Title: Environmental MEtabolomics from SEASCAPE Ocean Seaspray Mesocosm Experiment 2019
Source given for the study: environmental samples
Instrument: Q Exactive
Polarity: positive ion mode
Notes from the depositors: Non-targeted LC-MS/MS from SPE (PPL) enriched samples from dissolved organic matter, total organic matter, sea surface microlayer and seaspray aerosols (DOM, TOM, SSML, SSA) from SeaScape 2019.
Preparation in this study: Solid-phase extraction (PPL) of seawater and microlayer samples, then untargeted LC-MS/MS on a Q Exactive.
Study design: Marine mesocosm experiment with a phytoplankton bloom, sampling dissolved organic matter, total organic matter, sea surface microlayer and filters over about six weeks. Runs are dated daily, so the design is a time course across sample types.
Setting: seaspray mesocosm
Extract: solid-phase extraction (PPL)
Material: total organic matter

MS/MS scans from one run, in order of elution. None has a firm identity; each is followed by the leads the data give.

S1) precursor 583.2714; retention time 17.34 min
383.1669, Intensität 100 = C17H28NaO8+ | 369.1512, Intensität 43 = C16H26NaO8+ | 423.1984, Intensität 32 = C20H32NaO8+ | 201.1122, Intensität 31 = C10H17O4+ | 215.1267, Intensität 30 = C11H19O4+ | 101.0593, Intensität 27 = C5H9O2+ | 437.2242, Intensität 16 | 397.1911, Intensität 14 | 129.0548, Intensität 13 = C6H9O3+ | 455.2366, Intensität 9
Call: C27H44NaO12+; most likely C27H44O12 as [M+Na]+. No structure assigned. Class: Carboxylic acids and derivatives. A better scan would help confirm this. Estimated probability 0.88.

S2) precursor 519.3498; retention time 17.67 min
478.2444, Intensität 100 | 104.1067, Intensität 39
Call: Composition C25H52NaO9+; not identified further. Another ion of the same compound would help confirm this.

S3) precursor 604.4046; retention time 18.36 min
486.3785, Intensität 100 = C27H52NO6+ | 104.1068, Intensität 78 | 413.2895, Intensität 40 = C23H41O6+ | 487.3819, Intensität 24 | 132.1016, Intensität 23 | 72.0805, Intensität 15 | 160.0968, Intensität 13 = C7H14NO3+ | 348.1652, Intensität 13 = C15H26NO8+ | 213.1114, Intensität 12 = C11H17O4+ | 192.1227, Intensität 12 = C8H18NO4+
Call: Ion formula probably C31H58NO10+. This spectrum alone may not be enough to confirm it. Estimated probability 0.55.

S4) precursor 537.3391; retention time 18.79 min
199.0934, Intensität 100 = C8H16NaO4+ | 171.0630, Intensität 78 = C6H12NaO4+ | 287.1458, Intensität 65 = C12H24NaO6+
Call: [M+Na]+ of C28H50O8, probably CC(C)(C)CC(C)(C)c1ccc(OCCOCCOCCOCCOCCOCCOCCO)cc1. Class: Benzene and substituted derivatives. Estimated probability 0.70.
Chance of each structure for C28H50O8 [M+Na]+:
CC(C)(C)CC(C)(C)c1ccc(OCCOCCOCCOCCOCCOCCOCCO)cc1: 0.70
CCCCCCCCc1ccc(OCCOCCOCCOCCOCCOCCOCCO)cc1: 0.04
not listed: 0.26

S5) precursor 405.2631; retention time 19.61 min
109.1010, Intensität 100 = C8H13+ | 331.1537, Intensität 92 | 261.1482, Intensität 52 = C16H21O3+ | 149.0232, Intensität 52 = C8H5O3+ | 127.1115, Intensität 46 = C8H15O+ | 67.0540, Intensität 27 = C5H7+ | 57.0331, Intensität 16 = C3H5O+ | 345.1694, Intensität 15 | 167.0338, Intensität 14 = C8H7O4+ | 373.1996, Intensität 13
Call: C24H37O5+; most likely C24H36O5 as [M+H]+. No structure assigned. Class: Benzene and substituted derivatives. Estimated probability 0.85.

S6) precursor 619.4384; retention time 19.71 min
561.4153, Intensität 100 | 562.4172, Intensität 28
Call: Composition C31H64NaO10+; not identified further. Another ion of the same compound would help confirm this.

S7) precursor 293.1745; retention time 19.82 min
149.0229, Intensität 100 = C8H5O3+ | 163.0388, Intensität 79 = C9H7O3+ | 219.1178, Intensität 46 | 95.0849, Intensität 29 = C7H11+ | 81.0695, Intensität 27 = C6H9+ | 135.1163, Intensität 25 = C10H15+ | 109.1005, Intensität 20 = C8H13+ | 275.1781, Intensität 19 | 91.0541, Intensität 18 = C7H7+ | 121.1012, Intensität 18 = C9H13+
Call: Ion formula probably C17H25O4+. Estimated probability 0.90.

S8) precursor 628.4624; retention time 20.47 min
117.0545, Intensität 100 = C5H9O3+ | 89.0594, Intensität 21 = C4H9O2+ | 71.0853, Intensität 11 = C5H11+ | 59.0489, Intensität 11 = C3H7O+ | 85.1010, Intensität 9 = C6H13+ | 133.0863, Intensität 6 = C6H13O3+ | 161.0811, Intensität 6 = C7H13O4+ | 57.0696, Intensität 6 = C4H9+ | 73.0650, Intensität 4 = C4H9O+ | 177.1122, Intensität 4
Call: [M+NH4]+ of C31H62O11; a weak lead is CCCCCCCCCCCCOCCOCCOCCOCCOCCOCCOCCOCCOCC(=O)OC or something close to it. Class: Carboxylic acids and derivatives. Estimated probability 0.65.
Chance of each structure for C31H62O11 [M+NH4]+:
CCCCCCCCCCCCOCCOCCOCCOCCOCCOCCOCCOCCOCC(=O)OC: 0.65
not listed: 0.35

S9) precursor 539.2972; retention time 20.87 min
539.2971, Intensität 100 = C30H44NaO7+ precursor | 483.2348, Intensität 20 = C26H36NaO7+ loss of C4H8 | 484.2381, Intensität 5 | 333.1668, Intensität 3 = C17H26NaO5+ | 483.1768, Intensität 1 | 495.3067, Intensität 1 = C29H44NaO5+ loss of CO2 | 440.2148, Intensität 1 | 311.1637, Intensität 1 = C20H23O3+ | 482.2287, Intensität 1 | 483.1475, Intensität 1
Call: C30H44NaO7+; most likely C30H44O7 as [M+Na]+. No structure assigned. Estimated probability 0.82.

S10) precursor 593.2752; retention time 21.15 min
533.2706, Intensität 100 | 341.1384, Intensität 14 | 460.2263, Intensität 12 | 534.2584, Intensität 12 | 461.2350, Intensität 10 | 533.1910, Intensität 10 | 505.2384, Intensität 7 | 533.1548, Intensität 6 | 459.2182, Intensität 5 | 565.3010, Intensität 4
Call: Ion formula probably C35H37N4O5+. Another ion of the same compound would help confirm this.

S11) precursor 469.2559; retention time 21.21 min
351.1930, Intensität 100 = C21H28NaO3+ | 369.2034, Intensität 54 = C21H30NaO4+ | 309.1463, Intensität 10 = C18H22NaO3+ | 325.1795, Intensität 6 = C21H25O3+ | 265.1564, Intensität 5 = C17H22NaO+ | 469.2607, Intensität 5 = C26H38NaO6+ precursor | 81.0697, Intensität 5 = C6H9+ | 95.0852, Intensität 4 = C7H11+ | 109.1014, Intensität 4 = C8H13+ | 351.1345, Intensität 4
Call: Ion formula probably C26H38NaO6+. Estimated probability 0.60.

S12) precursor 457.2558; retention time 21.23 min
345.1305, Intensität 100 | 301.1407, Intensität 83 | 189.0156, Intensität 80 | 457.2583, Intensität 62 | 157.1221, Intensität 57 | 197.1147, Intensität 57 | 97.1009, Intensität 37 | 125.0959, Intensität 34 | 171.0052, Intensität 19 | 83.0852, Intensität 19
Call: By mass alone: 157.1221 C9H17O2+, 125.0959 C8H13O+, 97.1009 C7H13+, 83.0852 C6H11+. Formula candidates: C25H38NaO6+ (score 0.12, explains 79%). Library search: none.

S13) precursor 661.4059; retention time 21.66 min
249.1847, Intensität 100 = C16H25O2+ | 412.2217, Intensität 54 = C23H33NaO5+• | 543.3436, Intensität 35 = C34H48NaO4+ | 326.1850, Intensität 33 = C19H27NaO3+• | 413.2268, Intensität 21 | 353.2083, Intensität 15 = C21H30NaO3+ | 339.1924, Intensität 14 = C20H28NaO3+ | 544.3474, Intensität 14 | 250.1880, Intensität 13 | 271.1666, Intensität 8 = C16H24NaO2+
Call: Ion formula probably C39H58NaO7+. Estimated probability 0.68.

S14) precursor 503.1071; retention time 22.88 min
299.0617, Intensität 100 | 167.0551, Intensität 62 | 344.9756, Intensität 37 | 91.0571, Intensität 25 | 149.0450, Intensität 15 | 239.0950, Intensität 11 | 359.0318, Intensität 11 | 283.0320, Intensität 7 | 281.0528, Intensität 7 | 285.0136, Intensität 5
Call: Likely siloxane background ion. Estimated probability 0.95.
